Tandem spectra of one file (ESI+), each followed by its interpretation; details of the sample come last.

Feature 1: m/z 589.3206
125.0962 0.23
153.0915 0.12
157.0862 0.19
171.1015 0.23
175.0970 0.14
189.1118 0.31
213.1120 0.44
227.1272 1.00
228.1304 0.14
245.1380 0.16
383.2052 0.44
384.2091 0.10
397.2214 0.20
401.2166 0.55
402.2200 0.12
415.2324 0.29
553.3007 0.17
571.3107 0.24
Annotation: Tentative composition C29H49O12+. Retention 5.6 min.
Fragment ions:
  m/z 571.3107 C29H47O11+ (H2O lost)
  m/z 553.3007 C29H45O10+ (2 H2O lost)
  m/z 415.2324 C21H35O8+ (C8H14O4 lost)
  m/z 401.2166 C20H33O8+ (C9H16O4 lost)
  m/z 397.2214 C21H33O7+ (C8H16O5 lost)
  m/z 383.2052 C20H31O7+
  m/z 245.1380 C12H21O5+
  m/z 227.1272 C12H19O4+
  m/z 213.1120 C11H17O4+
  m/z 189.1118 C9H17O4+
  m/z 175.0970 C8H15O4+
  m/z 171.1015 C9H15O3+
  m/z 157.0862 C8H13O3+
  m/z 153.0915 C9H13O2+
  m/z 125.0962 C8H13O+

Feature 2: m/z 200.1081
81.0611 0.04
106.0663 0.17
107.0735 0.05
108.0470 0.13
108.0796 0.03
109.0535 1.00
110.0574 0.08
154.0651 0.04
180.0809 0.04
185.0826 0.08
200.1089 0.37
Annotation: [M+H]+ of C13H13NO; a weak lead is 3-(4-methylanilino)phenol, Cc1ccc(Nc2cccc(O)c2)cc1 or something close to it. Class: Benzene and substituted derivatives. Retention 5.1 min.
Fragment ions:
  m/z 200.1089 C13H14NO+ precursor
  m/z 106.0663 C7H8N+ (C6H6O lost)

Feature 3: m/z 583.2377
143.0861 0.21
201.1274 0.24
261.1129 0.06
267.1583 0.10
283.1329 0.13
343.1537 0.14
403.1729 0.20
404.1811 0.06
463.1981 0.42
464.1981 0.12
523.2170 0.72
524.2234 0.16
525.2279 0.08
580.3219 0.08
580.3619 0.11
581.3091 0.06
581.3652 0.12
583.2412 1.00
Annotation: Tentative composition C26H40NaO13+. Retention 5.0 min.
Fragment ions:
  m/z 583.2412 C26H40NaO13+ precursor
  m/z 523.2170 C24H36NaO11+ (C2H4O2 lost)
  m/z 403.1729 C20H28NaO7+ (C6H12O6 lost)
  m/z 343.1537 C18H24NaO5+
  m/z 143.0861 C11H11+

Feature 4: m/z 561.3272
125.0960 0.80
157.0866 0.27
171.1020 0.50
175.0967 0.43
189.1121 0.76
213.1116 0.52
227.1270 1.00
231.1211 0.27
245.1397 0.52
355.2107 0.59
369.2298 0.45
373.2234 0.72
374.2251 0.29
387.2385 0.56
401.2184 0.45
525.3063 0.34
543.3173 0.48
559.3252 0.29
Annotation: Tentative composition C28H49O11+. Retention 5.5 min.
Fragment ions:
  m/z 543.3173 C28H47O10+ (H2O lost)
  m/z 525.3063 C28H45O9+ (2 H2O lost)
  m/z 401.2184 C20H33O8+ (C8H16O3 lost)
  m/z 387.2385 C20H35O7+ (C8H14O4 lost)
  m/z 373.2234 C19H33O7+ (C9H16O4 lost)
  m/z 369.2298 C20H33O6+ (C8H16O5 lost)
  m/z 355.2107 C19H31O6+
  m/z 245.1397 C12H21O5+
  m/z 231.1211 C11H19O5+
  m/z 227.1270 C12H19O4+
  m/z 213.1116 C11H17O4+
  m/z 189.1121 C9H17O4+
  m/z 175.0967 C8H15O4+
  m/z 171.1020 C9H15O3+
  m/z 157.0866 C8H13O3+
  m/z 125.0960 C8H13O+

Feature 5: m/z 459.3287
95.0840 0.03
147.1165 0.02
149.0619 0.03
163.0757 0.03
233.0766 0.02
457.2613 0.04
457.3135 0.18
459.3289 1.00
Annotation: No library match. Ranked ion formulas (unconfirmed): C23H48NaO7+ (87% of fragment height). Retention 5.7 min.

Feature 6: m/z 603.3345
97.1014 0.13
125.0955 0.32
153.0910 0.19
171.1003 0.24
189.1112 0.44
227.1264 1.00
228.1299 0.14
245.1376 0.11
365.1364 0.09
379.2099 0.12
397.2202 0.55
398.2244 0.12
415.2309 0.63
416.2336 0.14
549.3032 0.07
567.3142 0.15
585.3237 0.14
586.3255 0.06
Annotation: Tentative composition C30H51O12+. Retention 5.8 min.
Fragment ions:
  m/z 585.3237 C30H49O11+ (H2O lost)
  m/z 567.3142 C30H47O10+ (2 H2O lost)
  m/z 549.3032 C30H45O9+ (3 H2O lost)
  m/z 415.2309 C21H35O8+ (C9H16O4 lost)
  m/z 397.2202 C21H33O7+
  m/z 379.2099 C21H31O6+
  m/z 245.1376 C12H21O5+
  m/z 227.1264 C12H19O4+
  m/z 189.1112 C9H17O4+
  m/z 171.1003 C9H15O3+
  m/z 153.0910 C9H13O2+
  m/z 125.0955 C8H13O+
  m/z 97.1014 C7H13+

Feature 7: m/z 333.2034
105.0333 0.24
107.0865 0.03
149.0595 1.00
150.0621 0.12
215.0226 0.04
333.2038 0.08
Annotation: Tentative composition C20H29O4+. This scan alone may not settle the call. Retention 5.6 min.
Fragment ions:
  m/z 333.2038 C20H29O4+ precursor
  m/z 149.0595 C9H9O2+ (C11H20O2 lost)
  m/z 105.0333 C7H5O+

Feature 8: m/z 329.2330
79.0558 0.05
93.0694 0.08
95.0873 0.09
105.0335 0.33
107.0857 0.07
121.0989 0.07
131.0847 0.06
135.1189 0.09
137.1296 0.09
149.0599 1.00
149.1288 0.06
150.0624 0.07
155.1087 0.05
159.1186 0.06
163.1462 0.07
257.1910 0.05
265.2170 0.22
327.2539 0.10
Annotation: Tentative composition C18H33O5+. This ion alone may not settle the call. Retention 5.5 min.
Fragment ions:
  m/z 265.2170 C17H29O2+ (CH2O2 + H2O lost)
  m/z 257.1910 C18H25O+ (H8O4 lost)
  m/z 159.1186 C12H15+ (C6H18O5 lost)
  m/z 155.1087 C9H15O2+ (C9H18O3 lost)
  m/z 149.0599 C9H9O2+ (C9H24O3 lost)
  m/z 135.1189 C10H15+ (C8H18O5 lost)
  m/z 131.0847 C10H11+ (C8H22O5 lost)
  m/z 107.0857 C8H11+
  m/z 105.0335 C7H5O+
  m/z 95.0873 C7H11+
  m/z 93.0694 C7H9+
  m/z 79.0558 C6H7+

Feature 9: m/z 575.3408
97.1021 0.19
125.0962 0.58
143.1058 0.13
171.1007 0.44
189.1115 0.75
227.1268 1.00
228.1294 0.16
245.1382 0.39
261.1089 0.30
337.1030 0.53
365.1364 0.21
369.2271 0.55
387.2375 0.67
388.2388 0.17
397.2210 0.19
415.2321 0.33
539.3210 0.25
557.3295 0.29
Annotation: Tentative composition C29H51O11+. Retention 5.7 min.
Fragment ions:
  m/z 557.3295 C29H49O10+ (H2O lost)
  m/z 539.3210 C29H47O9+ (2 H2O lost)
  m/z 415.2321 C21H35O8+ (C8H16O3 lost)
  m/z 397.2210 C21H33O7+ (C8H18O4 lost)
  m/z 387.2375 C20H35O7+ (C9H16O4 lost)
  m/z 369.2271 C20H33O6+
  m/z 245.1382 C12H21O5+
  m/z 227.1268 C12H19O4+
  m/z 189.1115 C9H17O4+
  m/z 171.1007 C9H15O3+
  m/z 143.1058 C8H15O2+
  m/z 125.0962 C8H13O+
  m/z 97.1021 C7H13+

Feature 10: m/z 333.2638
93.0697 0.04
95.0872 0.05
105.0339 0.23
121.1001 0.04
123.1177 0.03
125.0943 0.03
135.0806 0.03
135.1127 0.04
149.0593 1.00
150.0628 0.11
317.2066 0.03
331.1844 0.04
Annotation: Composition C18H37O5+; not identified further. This scan alone may not settle the call. Retention 5.5 min.

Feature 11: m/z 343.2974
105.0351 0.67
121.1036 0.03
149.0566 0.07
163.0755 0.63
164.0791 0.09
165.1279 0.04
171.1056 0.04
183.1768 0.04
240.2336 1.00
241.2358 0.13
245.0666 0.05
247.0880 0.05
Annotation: Composition C19H39N2O3+; not identified further. Class: Carboxylic acids and derivatives. This scan alone may not settle the call. Retention 5.2 min.
Fragment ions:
  m/z 240.2336 C15H30NO+ (C4H9NO2 lost)
  m/z 163.0755 C10H11O2+ (C9H28N2O lost)
  m/z 105.0351 C7H5O+

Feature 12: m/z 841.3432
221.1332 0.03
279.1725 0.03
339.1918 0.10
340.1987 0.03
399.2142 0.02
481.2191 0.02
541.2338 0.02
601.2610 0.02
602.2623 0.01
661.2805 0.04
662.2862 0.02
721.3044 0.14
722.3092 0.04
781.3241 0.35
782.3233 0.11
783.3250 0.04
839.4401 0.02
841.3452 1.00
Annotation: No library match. No formula scored well. Precursor loses C2H4O2 to 781.3241, C6H12O6 to 661.2805. Retention 5.7 min.

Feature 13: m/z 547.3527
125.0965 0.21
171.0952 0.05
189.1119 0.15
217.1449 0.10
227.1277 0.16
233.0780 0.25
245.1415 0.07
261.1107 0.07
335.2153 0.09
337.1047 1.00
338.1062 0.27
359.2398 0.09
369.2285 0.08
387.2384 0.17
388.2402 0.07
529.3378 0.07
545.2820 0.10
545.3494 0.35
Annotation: Tentative composition C28H51O10+. This scan alone may not settle the call. Retention 5.6 min.

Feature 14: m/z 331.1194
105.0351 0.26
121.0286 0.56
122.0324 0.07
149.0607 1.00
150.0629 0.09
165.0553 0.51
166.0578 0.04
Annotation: C18H19O6+; most likely C18H18O6 as [M+H]+. No structure assigned. This scan alone may not settle the call. Retention 5.1 min.
Possible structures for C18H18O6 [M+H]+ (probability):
  0.15 O=C(OCCOCCOC(=O)c1ccc(O)cc1)c1ccccc1 (in silico)
  0.06 O=C(OCCOCCOC(=O)c1ccccc1O)c1ccccc1 (in silico)
  0.79 something else
Fragment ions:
  m/z 165.0553 C9H9O3+ (C9H10O3 lost)
  m/z 149.0607 C9H9O2+ (C9H10O4 lost)
  m/z 121.0286 C7H5O2+
  m/z 105.0351 C7H5O+

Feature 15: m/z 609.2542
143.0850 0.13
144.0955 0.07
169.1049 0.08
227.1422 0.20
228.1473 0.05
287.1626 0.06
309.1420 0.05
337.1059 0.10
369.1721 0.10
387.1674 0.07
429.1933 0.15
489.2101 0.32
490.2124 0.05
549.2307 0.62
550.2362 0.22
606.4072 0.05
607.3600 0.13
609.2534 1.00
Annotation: C28H42NaO13+; most likely C28H42O13 as [M+Na]+. No structure assigned. This scan alone may not settle the call. Retention 5.3 min.
Fragment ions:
  m/z 609.2534 C28H42NaO13+ precursor
  m/z 549.2307 C26H38NaO11+ (C2H4O2 lost)
  m/z 429.1933 C22H30NaO7+ (C6H12O6 lost)

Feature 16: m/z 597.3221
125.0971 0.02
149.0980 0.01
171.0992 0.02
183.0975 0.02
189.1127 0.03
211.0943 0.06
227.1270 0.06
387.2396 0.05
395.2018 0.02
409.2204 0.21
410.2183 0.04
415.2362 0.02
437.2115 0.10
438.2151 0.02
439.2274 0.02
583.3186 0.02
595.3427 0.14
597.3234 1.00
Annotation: Tentative composition C29H50NaO11+. Retention 5.7 min.
Fragment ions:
  m/z 597.3234 C29H50NaO11+ precursor
  m/z 439.2274 C21H36NaO8+ (C8H14O3 lost)
  m/z 437.2115 C21H34NaO8+ (C8H16O3 lost)
  m/z 415.2362 C21H35O8+ (C8H15NaO3 lost)
  m/z 395.2018 C19H32NaO7+
  m/z 211.0943 C9H16NaO4+
  m/z 189.1127 C9H17O4+
  m/z 183.0975 C8H16NaO3+
  m/z 171.0992 C7H16NaO3+
  m/z 149.0980 C10H13O+
  m/z 125.0971 C8H13O+

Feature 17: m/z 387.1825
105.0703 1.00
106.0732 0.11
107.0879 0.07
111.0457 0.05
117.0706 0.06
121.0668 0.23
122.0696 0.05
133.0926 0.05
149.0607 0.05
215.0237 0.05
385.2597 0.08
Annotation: C22H27O6+; most likely C22H26O6 as [M+H]+. No structure assigned. Retention 5.3 min.
Possible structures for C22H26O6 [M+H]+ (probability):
  0.51 Cc1ccc(C2OC3COC(c4ccc(C)cc4)OC3C(C(O)CO)O2)cc1
  0.05 Cc1ccc(C2OCC(C3OC(c4ccc(C)cc4)OC3C(O)CO)O2)cc1
  0.04 Cc1ccc(C2OCC(C(O)C(O)C3COC(c4ccc(C)cc4)O3)O2)cc1
  0.40 something else
Fragment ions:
  m/z 149.0607 C9H9O2+
  m/z 121.0668 C8H9O+
  m/z 117.0706 C9H9+
  m/z 111.0457 C6H7O2+
  m/z 105.0703 C8H9+

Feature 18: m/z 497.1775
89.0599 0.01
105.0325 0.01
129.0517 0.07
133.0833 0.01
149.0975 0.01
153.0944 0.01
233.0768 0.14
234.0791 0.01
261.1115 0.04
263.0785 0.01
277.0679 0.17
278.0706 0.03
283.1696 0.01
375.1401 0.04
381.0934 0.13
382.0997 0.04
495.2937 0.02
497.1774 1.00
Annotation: C25H30NaO9+; most likely C25H30O9 as [M+Na]+. No structure assigned. Class: Benzene and substituted derivatives. Retention 5.7 min.
Fragment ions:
  m/z 497.1774 C25H30NaO9+ precursor
  m/z 381.0934 C19H18NaO7+ (C6H12O2 lost)
  m/z 263.0785 C10H15O8+
  m/z 233.0768 C11H14NaO4+
  m/z 149.0975 C10H13O+
  m/z 129.0517 C4H10NaO3+
  m/z 89.0599 C4H9O2+

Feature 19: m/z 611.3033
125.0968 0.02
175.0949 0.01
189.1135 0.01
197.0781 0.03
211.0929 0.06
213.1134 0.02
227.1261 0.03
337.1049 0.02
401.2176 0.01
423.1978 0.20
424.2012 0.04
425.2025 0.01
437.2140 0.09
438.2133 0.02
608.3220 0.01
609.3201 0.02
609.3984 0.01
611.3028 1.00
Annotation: Tentative composition C29H48NaO12+. Retention 5.6 min.
Fragment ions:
  m/z 611.3028 C29H48NaO12+ precursor
  m/z 213.1134 C11H17O4+
  m/z 211.0929 C9H16NaO4+
  m/z 197.0781 C8H14NaO4+
  m/z 189.1135 C9H17O4+
  m/z 125.0968 C8H13O+

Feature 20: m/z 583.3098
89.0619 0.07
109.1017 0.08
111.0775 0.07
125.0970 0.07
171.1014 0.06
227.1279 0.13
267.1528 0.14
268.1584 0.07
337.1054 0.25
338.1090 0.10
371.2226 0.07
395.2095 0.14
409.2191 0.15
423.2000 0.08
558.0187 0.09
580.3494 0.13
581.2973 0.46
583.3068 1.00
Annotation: Tentative composition C28H48NaO11+. This scan alone may not settle the call. Retention 5.6 min.

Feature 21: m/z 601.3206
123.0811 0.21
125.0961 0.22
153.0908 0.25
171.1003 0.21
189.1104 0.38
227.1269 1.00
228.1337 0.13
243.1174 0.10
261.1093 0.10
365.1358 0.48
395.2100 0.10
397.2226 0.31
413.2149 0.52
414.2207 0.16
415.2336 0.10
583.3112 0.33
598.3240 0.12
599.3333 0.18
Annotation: C30H49O12+; most likely C30H48O12 as [M+H]+. No structure assigned. Retention 5.7 min.
Fragment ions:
  m/z 583.3112 C30H47O11+ (H2O lost)
  m/z 415.2336 C21H35O8+ (C9H14O4 lost)
  m/z 413.2149 C21H33O8+ (C9H16O4 lost)
  m/z 397.2226 C21H33O7+
  m/z 395.2100 C21H31O7+
  m/z 243.1174 C19H15+
  m/z 227.1269 C12H19O4+
  m/z 189.1104 C9H17O4+
  m/z 171.1003 C9H15O3+
  m/z 153.0908 C9H13O2+
  m/z 125.0961 C8H13O+
  m/z 123.0811 C8H11O+

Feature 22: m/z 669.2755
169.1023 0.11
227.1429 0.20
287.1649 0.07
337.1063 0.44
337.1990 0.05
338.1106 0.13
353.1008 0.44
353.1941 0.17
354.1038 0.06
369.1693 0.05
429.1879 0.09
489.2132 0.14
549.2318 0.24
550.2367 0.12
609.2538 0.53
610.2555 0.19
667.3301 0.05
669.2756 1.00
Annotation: Tentative composition C30H46NaO15+. Retention 5.3 min.
Fragment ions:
  m/z 669.2756 C30H46NaO15+ precursor
  m/z 609.2538 C28H42NaO13+ (C2H4O2 lost)
  m/z 489.2132 C24H34NaO9+ (C6H12O6 lost)
  m/z 429.1879 C22H30NaO7+
  m/z 369.1693 C20H26NaO5+
  m/z 169.1023 C13H13+

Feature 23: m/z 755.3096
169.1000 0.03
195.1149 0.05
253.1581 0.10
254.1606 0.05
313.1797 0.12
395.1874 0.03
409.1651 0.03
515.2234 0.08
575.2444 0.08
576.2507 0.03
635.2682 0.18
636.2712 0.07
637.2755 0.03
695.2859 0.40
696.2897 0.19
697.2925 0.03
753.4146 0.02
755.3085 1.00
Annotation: Tentative composition C34H52NaO17+. Retention 5.5 min.
Fragment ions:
  m/z 755.3085 C34H52NaO17+ precursor
  m/z 695.2859 C32H48NaO15+ (C2H4O2 lost)
  m/z 575.2444 C28H40NaO11+ (C6H12O6 lost)
  m/z 515.2234 C26H36NaO9+

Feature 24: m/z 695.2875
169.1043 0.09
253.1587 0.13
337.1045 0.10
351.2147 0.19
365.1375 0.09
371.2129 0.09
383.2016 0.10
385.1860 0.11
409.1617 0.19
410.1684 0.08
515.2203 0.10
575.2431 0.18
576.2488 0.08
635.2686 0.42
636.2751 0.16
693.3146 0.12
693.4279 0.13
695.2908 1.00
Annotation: C32H48NaO15+; most likely C32H48O15 as [M+Na]+. No structure assigned. This scan alone may not settle the call. Retention 5.5 min.
Fragment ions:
  m/z 695.2908 C32H48NaO15+ precursor
  m/z 635.2686 C30H44NaO13+ (C2H4O2 lost)
  m/z 515.2203 C26H36NaO9+ (C6H12O6 lost)
  m/z 409.1617 C22H26NaO6+
  m/z 383.2016 C18H32NaO7+

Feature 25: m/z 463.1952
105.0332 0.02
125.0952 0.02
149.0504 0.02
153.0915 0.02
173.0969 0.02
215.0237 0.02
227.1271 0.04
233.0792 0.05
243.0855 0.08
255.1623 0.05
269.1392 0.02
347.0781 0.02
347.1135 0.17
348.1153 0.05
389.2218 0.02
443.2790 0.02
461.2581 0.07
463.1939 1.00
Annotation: Tentative composition C22H32NaO9+. This scan alone may not settle the call. Retention 5.4 min.
Fragment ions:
  m/z 463.1939 C22H32NaO9+ precursor
  m/z 347.1135 C16H20NaO7+ (C6H12O2 lost)
  m/z 347.0781 C15H16NaO8+ (C7H16O lost)
  m/z 255.1623 C14H23O4+
  m/z 173.0969 C12H13O+
  m/z 153.0915 C9H13O2+
  m/z 105.0332 C7H5O+

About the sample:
Sample origin: Homo sapiens
MS platform: maXis
Preparation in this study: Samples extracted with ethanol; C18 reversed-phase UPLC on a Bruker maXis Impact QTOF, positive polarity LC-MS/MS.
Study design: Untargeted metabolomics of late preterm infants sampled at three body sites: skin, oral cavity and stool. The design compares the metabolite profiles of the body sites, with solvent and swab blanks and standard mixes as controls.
Material: skin swab
Method: C18 RP-UPLC maXis Impact positive mode
Clinical group: healthy late preterm infant
